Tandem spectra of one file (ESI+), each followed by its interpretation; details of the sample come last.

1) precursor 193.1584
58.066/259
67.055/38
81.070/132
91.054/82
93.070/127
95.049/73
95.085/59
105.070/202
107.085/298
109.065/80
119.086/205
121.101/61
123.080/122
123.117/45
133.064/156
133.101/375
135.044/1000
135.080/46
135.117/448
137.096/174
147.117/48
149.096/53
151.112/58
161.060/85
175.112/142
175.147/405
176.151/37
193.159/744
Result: Ion C13H21O+, likely [M+H]+ of C13H20O; structure open. Estimated probability 0.77. Observed at 245 s.
Fragment ions: 193.159 C13H21O+ (precursor); 175.147 C13H19+ (loss of H2O); 151.112 C10H15O+ (loss of C3H6); 149.096 C10H13O+ (loss of C3H8); 147.117 C11H15+ (loss of C2H6O); 137.096 C9H13O+ (loss of C4H8); 135.117 C10H15+ (loss of C3H6O); 135.080 C9H11O+ (loss of C4H10); 133.101 C10H13+ (loss of C3H8O); 123.117 C9H15+ (loss of C4H6O); 123.080 C8H11O+ (loss of C5H10); 121.101 C9H13+ (loss of C4H8O); 119.086 C9H11+ (loss of C4H10O); 109.065 C7H9O+ (loss of C6H12); 107.085 C8H11+ (loss of C5H10O); 105.070 C8H9+ (loss of C5H12O); 95.085 C7H11+ (loss of C6H10O); 95.049 C6H7O+ (loss of C7H14); 93.070 C7H9+; 91.054 C7H7+; 81.070 C6H9+

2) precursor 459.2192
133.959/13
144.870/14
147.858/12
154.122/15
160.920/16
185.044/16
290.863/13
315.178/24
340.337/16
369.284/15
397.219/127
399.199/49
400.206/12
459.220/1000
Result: Losses from the precursor: C2H4O2 to 399.199. By mass alone: 154.122 C9H16NO+. Observed at 245 s.

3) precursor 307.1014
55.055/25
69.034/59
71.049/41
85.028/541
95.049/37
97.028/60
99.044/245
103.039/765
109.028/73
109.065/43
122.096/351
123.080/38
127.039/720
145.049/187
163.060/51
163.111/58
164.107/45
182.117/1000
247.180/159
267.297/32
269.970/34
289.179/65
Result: Composition C12H19O9+; not identified further. A better scan would help confirm this. Estimated probability 0.93. Observed at 247 s.
Fragment ions: 163.060 C6H11O5+; 145.049 C6H9O4+; 127.039 C6H7O3+; 109.065 C7H9O+; 109.028 C6H5O2+; 103.039 C4H7O3+; 99.044 C5H7O2+; 97.028 C5H5O2+; 85.028 C4H5O2+; 71.049 C4H7O+; 69.034 C4H5O+
Ranked candidates: CC(O)(CC(=O)O)CC(=O)OCC1OC(O)C(O)C(O)C1O as [M+H-H2O]+, p=0.30; OCC1=CC(O)C(O)C(OC2C(CO)OC(O)C(O)C2O)O1 as [M+H-H2O]+, p=0.03; CC(=O)OCC1OC(OC2COC(=O)C2)C(O)C(O)C1O as [M+H]+ (in silico), p=0.03; other, p=0.64

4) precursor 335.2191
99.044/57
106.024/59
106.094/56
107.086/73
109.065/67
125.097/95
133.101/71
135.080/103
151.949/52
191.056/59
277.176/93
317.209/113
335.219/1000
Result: Ion C18H32NaO4+, likely [M+Na]+ of C18H32O4; structure open. A better scan would help confirm this. Estimated probability 0.91. Observed at 248 s.
Fragment ions: 335.219 C18H32NaO4+ (precursor); 317.209 C18H30NaO3+ (loss of H2O); 135.080 C9H11O+; 133.101 C10H13+; 125.097 C8H13O+; 109.065 C7H9O+; 107.086 C8H11+; 99.044 C5H7O2+

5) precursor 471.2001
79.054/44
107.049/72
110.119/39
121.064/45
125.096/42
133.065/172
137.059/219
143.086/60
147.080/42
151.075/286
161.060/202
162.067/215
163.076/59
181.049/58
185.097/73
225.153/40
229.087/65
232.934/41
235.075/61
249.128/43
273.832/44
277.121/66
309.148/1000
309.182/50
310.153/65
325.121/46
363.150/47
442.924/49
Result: Ion formula probably C26H31O8+. Estimated probability 0.75. Observed at 250 s.
Fragment ions: 325.121 C23H17O2+; 309.148 C20H21O3+; 277.121 C19H17O2+; 249.128 C18H17O+; 235.075 C16H11O2+; 185.097 C13H13O+; 181.049 C9H9O4+; 163.076 C10H11O2+; 162.067 C10H10O2+•; 161.060 C10H9O2+; 151.075 C9H11O2+; 147.080 C10H11O+; 143.086 C11H11+; 137.059 C8H9O2+; 133.065 C9H9O+; 125.096 C8H13O+; 121.064 C8H9O+; 107.049 C7H7O+; 79.054 C6H7+

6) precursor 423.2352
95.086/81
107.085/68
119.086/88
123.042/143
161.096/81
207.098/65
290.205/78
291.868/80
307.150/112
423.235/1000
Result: Ion formula probably C21H36NaO7+. Estimated probability 0.65. Observed at 255 s.
Fragment ions: 423.235 C21H36NaO7+ (precursor); 207.098 C10H16NaO3+; 161.096 C11H13O+; 123.042 C5H8NaO2+; 119.086 C9H11+; 107.085 C8H11+; 95.086 C7H11+

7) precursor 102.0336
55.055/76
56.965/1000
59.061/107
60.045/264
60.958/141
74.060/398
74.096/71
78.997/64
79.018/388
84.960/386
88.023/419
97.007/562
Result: No annotation. Observed at 272 s.

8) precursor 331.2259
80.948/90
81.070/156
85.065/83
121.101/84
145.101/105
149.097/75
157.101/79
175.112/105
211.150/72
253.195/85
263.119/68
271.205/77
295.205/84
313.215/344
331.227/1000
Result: Ion C21H31O3+, likely [M+H]+ of C21H30O3; structure open. Estimated probability 0.77. Observed at 275 s.
Fragment ions: 331.227 C21H31O3+ (precursor); 295.205 C21H27O+ (loss of 2 H2O); 271.205 C19H27O+ (loss of C2H4O2); 253.195 C19H25+ (loss of C2H6O3); 175.112 C12H15O+; 157.101 C12H13+; 149.097 C10H13O+; 145.101 C11H13+; 121.101 C9H13+; 85.065 C5H9O+; 81.070 C6H9+
Ranked candidates for C21H30O3 [M+H]+: 7-Ketopregnenolone, CC(=O)C1CCC2C3C(=O)C=C4CC(O)CCC4(C)C3CCC12C, p=0.24; 6beta-hydroxyprogesterone, CC(=O)C1CCC2C3CC(O)C4=CC(=O)CCC4(C)C3CCC12C, p=0.15; 4beta,5beta-Epoxypregnane-3,20-dione, CC(=O)C1CCC2C3CCC45OC4C(=O)CCC5(C)C3CCC12C, p=0.09; CC(=O)C1CCC2C3=CC=C4CC(O)(O)CCC4(C)C3CCC12C, p=0.05; other, p=0.47

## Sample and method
Organism: Homo sapiens
Instrument: Q Exactive
Study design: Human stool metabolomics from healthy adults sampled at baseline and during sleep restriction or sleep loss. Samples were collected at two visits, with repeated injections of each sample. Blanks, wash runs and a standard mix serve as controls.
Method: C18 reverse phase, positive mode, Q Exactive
Material: stool
Time: visit 1
Treatment: sleep restriction/sleep loss
Extract: ethanol-water (9:1)
Project: ONR Primary - Stool
MassIVE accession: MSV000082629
